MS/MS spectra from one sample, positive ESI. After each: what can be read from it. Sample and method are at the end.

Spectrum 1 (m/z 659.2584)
116.071; 4 <C5H10NO2+> / 129.104; 10 / 136.076; 6 <C8H10NO+> / 145.028; 7 <C9H5O2+> / 177.054; 100 <C10H9O3+> / 178.058; 12 / 185.166; 4 <C10H21N2O+> / 231.035; 4 <C5H11O10+> / 237.121; 5 / 312.122; 32 <C18H18NO4+> /
313.126; 6
Annotation: Tentative composition C36H39N2O10+. A better scan would help confirm this. Elutes at 5.2 min.

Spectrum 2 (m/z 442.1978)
86.096; 48 <C5H12N+> / 101.069; 16 / 102.056; 17 <C4H8NO2+> / 115.087; 19 <C5H11N2O+> / 129.101; 100 / 130.049; 22 <C5H8NO3+> / 136.072; 24 <C3H10N3O3+> / 137.056; 22 <C3H9N2O4+> / 157.132; 18 <C8H17N2O+> / 163.045; 18 /
173.128; 26 <C8H17N2O2+> / 177.055; 20 <C10H9O3+> / 183.112; 26 <C9H15N2O2+> / 185.130; 21 <C9H17N2O2+> / 199.110; 20 <C12H13N3+•> / 201.123; 16 <C9H17N2O3+> / 226.154; 21 <C11H20N3O2+> / 227.101; 17 / 240.137; 20 <C16H18NO+> / 279.136; 18 <C14H19N2O4+> /
316.139; 17 / 355.196; 18
Annotation: Tentative composition C23H28N3O6+. A better scan would help confirm this. Elutes at 4.5 min.
Ranked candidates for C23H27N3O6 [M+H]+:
- CC(C)C1NC(=O)C(N)Cc2ccc(O)c(c2)Oc2ccc(cc2)CC(C(=O)O)NC1=O (in silico): 0.11
- something else: 0.89

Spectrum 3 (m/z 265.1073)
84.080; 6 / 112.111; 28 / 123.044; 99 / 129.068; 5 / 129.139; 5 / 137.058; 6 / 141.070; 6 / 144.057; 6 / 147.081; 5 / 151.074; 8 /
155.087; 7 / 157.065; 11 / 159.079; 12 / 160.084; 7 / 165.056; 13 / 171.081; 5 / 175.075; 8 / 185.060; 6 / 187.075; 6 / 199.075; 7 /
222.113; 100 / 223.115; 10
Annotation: Ion C14H17O5+, likely [M+H]+ of C14H16O5; structure open. Much of the strong signal is not assigned to this ion. Elutes at 4.0 min.

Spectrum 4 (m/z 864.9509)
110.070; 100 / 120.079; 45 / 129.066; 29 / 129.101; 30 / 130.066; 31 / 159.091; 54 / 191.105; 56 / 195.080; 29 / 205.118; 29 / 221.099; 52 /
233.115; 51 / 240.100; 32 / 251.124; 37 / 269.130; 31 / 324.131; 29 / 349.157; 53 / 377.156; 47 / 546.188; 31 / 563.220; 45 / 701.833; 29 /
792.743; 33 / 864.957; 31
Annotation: By mass alone: 159.091 C10H11N2+, 130.066 C9H8N+. Often a marker: 159.091 (tryptophan immonium), 130.066 (indole methylene); isomers are possible. Elutes at 5.5 min.

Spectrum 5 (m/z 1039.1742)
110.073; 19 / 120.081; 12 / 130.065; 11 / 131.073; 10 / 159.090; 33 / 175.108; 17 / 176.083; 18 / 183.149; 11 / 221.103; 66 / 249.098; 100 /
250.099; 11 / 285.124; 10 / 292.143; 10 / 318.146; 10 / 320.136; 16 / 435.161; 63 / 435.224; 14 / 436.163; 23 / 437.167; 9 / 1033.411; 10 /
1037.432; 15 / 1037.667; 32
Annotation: By mass alone: 130.065 C9H8N+. Elutes at 5.6 min.

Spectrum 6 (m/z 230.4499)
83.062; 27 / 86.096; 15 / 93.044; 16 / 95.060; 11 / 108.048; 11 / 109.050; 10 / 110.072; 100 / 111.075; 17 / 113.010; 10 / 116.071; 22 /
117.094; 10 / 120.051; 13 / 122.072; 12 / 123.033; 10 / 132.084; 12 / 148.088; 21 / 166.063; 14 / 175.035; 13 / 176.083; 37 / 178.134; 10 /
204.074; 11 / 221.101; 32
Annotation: Not annotated. Elutes at 3.9 min.

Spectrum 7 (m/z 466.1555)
85.027; 14 / 96.928; 7 / 97.028; 21 <C5H5O2+> / 110.073; 12 / 111.045; 8 <C6H7O2+> / 115.039; 12 <C5H7O3+> / 127.039; 16 <C6H7O3+> / 129.101; 11 / 133.029; 8 <C8H5O2+> / 137.023; 58 <C7H5O3+> /
137.061; 11 <C8H9O2+> / 138.026; 7 / 145.051; 8 <C6H9O4+> / 155.034; 100 <C7H7O4+> / 156.036; 8 / 173.068; 11 / 175.077; 7 / 201.010; 10 / 210.989; 8 / 229.001; 8 /
355.035; 11 / 373.040; 13
Annotation: Ion C18H28NO13+, likely [M+NH4]+ of C18H24O13; structure open. Elutes at 3.9 min.

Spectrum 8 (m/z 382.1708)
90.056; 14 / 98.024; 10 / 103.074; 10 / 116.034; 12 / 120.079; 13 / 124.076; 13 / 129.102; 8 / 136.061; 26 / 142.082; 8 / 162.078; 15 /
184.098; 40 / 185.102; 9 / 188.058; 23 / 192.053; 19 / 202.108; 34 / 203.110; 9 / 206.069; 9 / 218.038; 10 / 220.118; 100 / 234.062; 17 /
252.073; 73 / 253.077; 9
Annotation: Losses from the precursor: C6H10O5 to 220.118, C6H12O6 to 202.108. By mass alone: 116.034 C4H6NO3+, 98.024 C4H4NO2+, 90.056 C3H8NO2+. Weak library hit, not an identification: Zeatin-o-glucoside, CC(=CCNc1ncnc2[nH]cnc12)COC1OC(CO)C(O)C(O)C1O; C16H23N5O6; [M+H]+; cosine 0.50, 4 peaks. Elutes at 3.9 min.

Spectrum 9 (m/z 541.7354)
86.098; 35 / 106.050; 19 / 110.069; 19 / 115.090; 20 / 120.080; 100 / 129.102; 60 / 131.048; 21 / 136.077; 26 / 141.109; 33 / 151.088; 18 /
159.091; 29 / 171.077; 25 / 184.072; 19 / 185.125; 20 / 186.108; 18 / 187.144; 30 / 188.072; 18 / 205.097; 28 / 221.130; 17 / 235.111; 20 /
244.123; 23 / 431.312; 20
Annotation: By mass alone: 106.050 C3H8NO3+. Elutes at 5.3 min.

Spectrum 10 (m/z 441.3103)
86.097; 17 <C5H12N+> / 116.071; 34 <C5H10NO2+> / 185.166; 100 <C10H21N2O+> / 186.169; 9 / 213.161; 57 <C11H21N2O2+> / 214.164; 6 / 229.156; 25 <C11H21N2O3+> / 230.160; 4
Annotation: Tentative composition C22H41N4O5+. A better scan would help confirm this. Elutes at 5.3 min.

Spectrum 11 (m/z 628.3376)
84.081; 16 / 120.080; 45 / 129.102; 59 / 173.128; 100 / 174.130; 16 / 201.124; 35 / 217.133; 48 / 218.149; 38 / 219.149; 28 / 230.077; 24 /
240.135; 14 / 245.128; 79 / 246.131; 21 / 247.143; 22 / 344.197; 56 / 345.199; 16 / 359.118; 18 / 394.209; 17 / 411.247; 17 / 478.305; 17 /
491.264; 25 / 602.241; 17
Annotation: By mass alone: 84.081 C5H10N+. Often a marker: 84.081 (lysine or pipecolate immonium); isomers are possible. Elutes at 6.0 min.

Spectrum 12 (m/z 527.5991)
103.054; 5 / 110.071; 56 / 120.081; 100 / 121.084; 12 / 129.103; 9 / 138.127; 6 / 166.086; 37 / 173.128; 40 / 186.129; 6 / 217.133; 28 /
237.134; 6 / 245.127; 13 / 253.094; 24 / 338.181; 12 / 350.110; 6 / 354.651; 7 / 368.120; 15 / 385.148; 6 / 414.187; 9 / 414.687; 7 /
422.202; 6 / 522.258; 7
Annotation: By mass alone: 103.054 C8H7+. Elutes at 6.0 min.

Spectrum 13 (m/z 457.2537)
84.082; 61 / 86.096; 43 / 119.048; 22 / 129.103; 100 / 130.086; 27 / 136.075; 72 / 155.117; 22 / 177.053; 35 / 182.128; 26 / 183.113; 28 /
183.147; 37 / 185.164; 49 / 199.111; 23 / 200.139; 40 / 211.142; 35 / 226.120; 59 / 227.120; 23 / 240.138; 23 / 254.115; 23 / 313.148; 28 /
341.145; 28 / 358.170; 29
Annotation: By mass alone: 86.096 C5H12N+, 84.082 C5H10N+. Often a marker: 86.096 (leucine or isoleucine immonium), 84.082 (lysine or pipecolate immonium); isomers are possible. Elutes at 4.5 min.

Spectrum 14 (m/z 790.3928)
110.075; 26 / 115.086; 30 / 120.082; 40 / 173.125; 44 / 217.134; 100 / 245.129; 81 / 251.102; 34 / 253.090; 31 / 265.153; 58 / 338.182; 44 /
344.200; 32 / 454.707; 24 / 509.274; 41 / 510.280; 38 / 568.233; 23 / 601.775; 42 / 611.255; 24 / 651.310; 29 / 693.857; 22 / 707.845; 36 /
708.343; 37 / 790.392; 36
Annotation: By mass alone: 115.086 C5H11N2O+. Elutes at 6.0 min.

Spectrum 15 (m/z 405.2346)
84.080; 32 <C5H10N+> / 86.097; 11 <C5H12N+> / 91.054; 7 <C7H7+> / 114.090; 9 / 120.080; 40 / 129.102; 100 / 130.105; 8 / 132.103; 8 / 147.114; 8 <C6H15N2O2+> / 159.112; 26 <C7H15N2O2+> /
173.129; 27 <C8H17N2O2+> / 185.164; 10 <C10H21N2O+> / 187.107; 10 <C8H15N2O3+> / 201.123; 10 <C9H17N2O3+> / 229.154; 18 <C11H21N2O3+> / 240.135; 17 <C11H18N3O3+> / 258.144; 10 <C11H20N3O4+> / 268.134; 7 / 277.154; 12 <C15H21N2O3+> / 294.182; 22 <C15H24N3O3+> /
309.153; 9 / 355.163; 8
Annotation: Ion C17H33N4O7+, likely [M+H]+ of C17H32N4O7; structure open. A better scan would help confirm this. Elutes at 4.5 min.
Ranked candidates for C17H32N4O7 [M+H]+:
- CC(C)CC(NC(=O)C(CO)NC(=O)C(NC(=O)C(N)CO)C(C)C)C(=O)O (in silico): 0.13
- CCC(C)C(NC(=O)C(CO)NC(=O)C(NC(=O)C(N)CO)C(C)C)C(=O)O (in silico): 0.04
- something else: 0.83

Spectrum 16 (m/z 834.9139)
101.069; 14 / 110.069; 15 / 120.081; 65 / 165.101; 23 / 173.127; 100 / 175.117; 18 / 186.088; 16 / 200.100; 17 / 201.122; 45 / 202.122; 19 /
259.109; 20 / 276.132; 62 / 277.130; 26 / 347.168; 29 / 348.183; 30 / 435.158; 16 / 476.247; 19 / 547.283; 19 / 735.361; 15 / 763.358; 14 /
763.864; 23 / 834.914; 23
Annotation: Not annotated. Elutes at 5.4 min.

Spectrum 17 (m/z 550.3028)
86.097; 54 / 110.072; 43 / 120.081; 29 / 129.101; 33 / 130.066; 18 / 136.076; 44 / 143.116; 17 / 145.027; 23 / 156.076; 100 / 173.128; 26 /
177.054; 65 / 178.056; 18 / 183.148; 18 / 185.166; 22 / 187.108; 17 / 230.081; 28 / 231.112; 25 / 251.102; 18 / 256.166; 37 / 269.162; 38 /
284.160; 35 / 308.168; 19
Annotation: By mass alone: 130.066 C9H8N+, 86.097 C5H12N+. Often a marker: 130.066 (indole methylene), 86.097 (leucine or isoleucine immonium); isomers are possible. Elutes at 4.8 min.

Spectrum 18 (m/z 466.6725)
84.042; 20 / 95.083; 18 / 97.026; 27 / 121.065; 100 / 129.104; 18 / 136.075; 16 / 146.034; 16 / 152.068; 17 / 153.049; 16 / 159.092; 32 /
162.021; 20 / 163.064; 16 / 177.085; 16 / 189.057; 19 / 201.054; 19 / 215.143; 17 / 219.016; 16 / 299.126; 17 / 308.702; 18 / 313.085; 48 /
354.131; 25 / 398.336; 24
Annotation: By mass alone: 121.065 C8H9O+. Elutes at 6.0 min.

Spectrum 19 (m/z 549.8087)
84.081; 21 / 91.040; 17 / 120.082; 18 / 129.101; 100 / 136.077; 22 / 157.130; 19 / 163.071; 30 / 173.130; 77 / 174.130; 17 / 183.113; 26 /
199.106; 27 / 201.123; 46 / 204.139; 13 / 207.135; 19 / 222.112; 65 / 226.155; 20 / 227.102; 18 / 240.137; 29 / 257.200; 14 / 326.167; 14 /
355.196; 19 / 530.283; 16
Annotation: By mass alone: 91.040 C3H7O3+, 84.081 C5H10N+. Often a marker: 84.081 (lysine or pipecolate immonium); isomers are possible. Elutes at 4.6 min.

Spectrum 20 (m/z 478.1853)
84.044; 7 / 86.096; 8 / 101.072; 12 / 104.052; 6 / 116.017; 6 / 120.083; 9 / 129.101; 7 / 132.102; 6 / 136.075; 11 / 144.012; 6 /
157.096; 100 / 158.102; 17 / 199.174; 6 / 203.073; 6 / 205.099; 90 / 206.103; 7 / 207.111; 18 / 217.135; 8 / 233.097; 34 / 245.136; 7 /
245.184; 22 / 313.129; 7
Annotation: By mass alone: 101.072 C4H9N2O+, 86.096 C5H12N+, 84.044 C4H6NO+. Elutes at 5.3 min.

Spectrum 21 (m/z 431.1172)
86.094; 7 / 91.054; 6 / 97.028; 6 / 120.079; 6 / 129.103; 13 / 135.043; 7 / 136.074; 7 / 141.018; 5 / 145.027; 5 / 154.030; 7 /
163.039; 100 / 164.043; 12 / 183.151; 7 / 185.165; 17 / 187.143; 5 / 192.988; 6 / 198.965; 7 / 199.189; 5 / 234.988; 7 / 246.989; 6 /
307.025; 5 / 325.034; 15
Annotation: By mass alone: 91.054 C7H7+. Elutes at 4.4 min.

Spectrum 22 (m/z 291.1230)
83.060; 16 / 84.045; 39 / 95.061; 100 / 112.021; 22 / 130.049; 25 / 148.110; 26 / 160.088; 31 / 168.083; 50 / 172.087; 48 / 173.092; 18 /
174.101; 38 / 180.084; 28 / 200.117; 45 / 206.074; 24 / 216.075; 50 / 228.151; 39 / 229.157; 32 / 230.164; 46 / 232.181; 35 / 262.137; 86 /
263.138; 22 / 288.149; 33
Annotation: Reads as calcium adduct ion (CaC13H24O3Na+). Elutes at 4.6 min.

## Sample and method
Organism: Solanum tuberosum
Acquired on: maXis Impact
Treatment: Microwaved
Strain: Russet Burbank
Material: potato tuber
Flesh color: White
Method: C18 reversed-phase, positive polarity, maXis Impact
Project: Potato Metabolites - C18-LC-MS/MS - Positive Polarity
